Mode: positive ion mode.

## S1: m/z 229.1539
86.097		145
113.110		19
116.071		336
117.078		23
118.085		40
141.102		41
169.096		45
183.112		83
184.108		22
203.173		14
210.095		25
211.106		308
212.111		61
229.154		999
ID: Best ion formula, uncertain: C11H21N2O3+. Class: Carboxylic acids and derivatives. Retention time: 57 s.
Possible structures for C11H20N2O3 [M+H]+ (probability): H-Ile-Pro-OH, CCC(C)C(N)C(=O)N1CCCC1C(=O)O 0.12; Leucylproline, CC(C)CC(N)C(=O)N1CCCC1C(=O)O 0.11; not listed 0.77
Peak formulas, by exact mass: 229.154 = precursor; 183.112 = C9H15N2O2+; 169.096 = C8H13N2O2+; 141.102 = C7H13N2O+; 118.085 = C5H12NO2+; 116.071 = C5H10NO2+; 86.097 = C5H12N+

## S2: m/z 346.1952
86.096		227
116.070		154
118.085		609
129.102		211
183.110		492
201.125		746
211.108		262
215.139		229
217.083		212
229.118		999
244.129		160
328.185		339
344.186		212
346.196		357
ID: [M+H]+ of C15H27N3O6; a weak lead is Glu-Val-Val, CC(C)C(NC(=O)C(NC(=O)C(N)CCC(=O)O)C(C)C)C(=O)O or something close to it. Retention time: 72 s.
Possible structures for C15H27N3O6 [M+H]+ (probability): Glu-Val-Val, CC(C)C(NC(=O)C(NC(=O)C(N)CCC(=O)O)C(C)C)C(=O)O 0.36; not listed 0.64
Peak formulas, by exact mass: 346.196 = precursor; 328.185 = C15H26N3O5+; 244.129 = C10H18N3O4+; 229.118 = C10H17N2O4+; 215.139 = C10H19N2O3+; 211.108 = C10H15N2O3+; 129.102 = C6H13N2O+; 118.085 = C5H12NO2+; 116.070 = C5H10NO2+; 86.096 = C5H12N+

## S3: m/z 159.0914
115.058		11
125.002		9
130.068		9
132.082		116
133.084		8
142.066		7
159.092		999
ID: Likely formula C10H10N2 ([M+H]+, ion C10H11N2+). Retention time: 65 s.
Possible structures for C10H10N2 [M+H]+ (probability): 1,2,3,4-tetrahydropyrrolo[2,3-b]indole, c1ccc2c3c([nH]c2c1)NCC3 0.15; not listed 0.85
Peak formulas, by exact mass: 159.092 = precursor; 142.066 = C10H8N+; 132.082 = C9H10N+

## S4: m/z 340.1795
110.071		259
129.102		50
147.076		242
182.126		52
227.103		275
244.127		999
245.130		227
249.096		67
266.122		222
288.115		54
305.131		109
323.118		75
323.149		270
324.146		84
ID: Best ion formula, uncertain: C18H22N5O2+. A better scan would help confirm this. Some main peaks are unassigned, so the spectrum may be mixed. Retention time: 67 s.

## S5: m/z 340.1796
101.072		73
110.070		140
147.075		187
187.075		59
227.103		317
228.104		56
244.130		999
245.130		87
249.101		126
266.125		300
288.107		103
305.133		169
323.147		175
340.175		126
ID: [M+H]+ of C18H21N5O2; a weak lead is Alogliptin, Cn1c(=O)cc(N2CCCC(N)C2)n(Cc2ccccc2C#N)c1=O or something close to it. A better scan would help confirm this. Retention time: 66 s.
Possible structures for C18H21N5O2 [M+H]+ (probability): Alogliptin, Cn1c(=O)cc(N2CCCC(N)C2)n(Cc2ccccc2C#N)c1=O 0.31; not listed 0.69
Peak formulas, by exact mass: 340.175 = precursor; 323.147 = C18H19N4O2+; 249.101 = C16H13N2O+; 245.130 = C14H17N2O2+; 187.075 = C12H11O2+; 110.070 = C5H8N3+; 101.072 = C4H9N2O+

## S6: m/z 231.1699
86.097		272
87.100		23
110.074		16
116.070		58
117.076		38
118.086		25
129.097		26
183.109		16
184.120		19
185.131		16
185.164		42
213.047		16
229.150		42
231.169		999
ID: Likely formula C11H22N2O3 ([M+H]+, ion C11H23N2O3+). Retention time: 56 s.
Peak formulas, by exact mass: 231.169 = precursor; 185.164 = C10H21N2O+; 118.086 = C5H12NO2+; 116.070 = C5H10NO2+; 86.097 = C5H12N+

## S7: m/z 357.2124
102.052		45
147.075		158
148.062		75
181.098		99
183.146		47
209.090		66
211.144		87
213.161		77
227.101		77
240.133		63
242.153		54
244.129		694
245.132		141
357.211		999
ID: Best ion formula, uncertain: C16H29N4O5+. Retention time: 56 s.
Possible structures for C16H28N4O5 [M+H]+ (probability): Ile-Pro-Gln, CCC(C)C(N)C(=O)N1CCCC1C(=O)NC(CCC(N)=O)C(=O)O 0.29; Leu-Pro-Gln, CC(C)CC(N)C(=O)N1CCCC1C(=O)NC(CCC(N)=O)C(=O)O 0.09; not listed 0.62
Peak formulas, by exact mass: 357.211 = precursor; 244.129 = C10H18N3O4+; 240.133 = C11H18N3O3+; 227.101 = C10H15N2O4+; 213.161 = C11H21N2O2+; 211.144 = C11H19N2O2+; 209.090 = C10H13N2O3+; 181.098 = C9H13N2O2+; 148.062 = C5H10NO4+; 147.075 = C5H11N2O3+

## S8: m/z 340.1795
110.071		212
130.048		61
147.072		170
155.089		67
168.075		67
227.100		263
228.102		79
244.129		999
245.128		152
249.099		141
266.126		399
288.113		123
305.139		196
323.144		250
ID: [M+H]+ of C18H21N5O2; a weak lead is Alogliptin, Cn1c(=O)cc(N2CCCC(N)C2)n(Cc2ccccc2C#N)c1=O or something close to it. A better scan would help confirm this. Retention time: 69 s.
Possible structures for C18H21N5O2 [M+H]+ (probability): Alogliptin, Cn1c(=O)cc(N2CCCC(N)C2)n(Cc2ccccc2C#N)c1=O 0.31; not listed 0.69
Peak formulas, by exact mass: 305.139 = C18H17N4O+; 266.126 = C16H16N3O+; 249.099 = C16H13N2O+; 245.128 = C14H17N2O2+; 168.075 = C7H10N3O2+; 110.071 = C5H8N3+

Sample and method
Species: Staphylococcus epidermidis
Mass spectrometer: maXis
Setting: healthy human skin isolate
Medium: Tryptic Soy Broth
Material: bacterial culture supernatant extract
Extract: methanol
Data set: Staphylococcus healthy skin isolates
MassIVE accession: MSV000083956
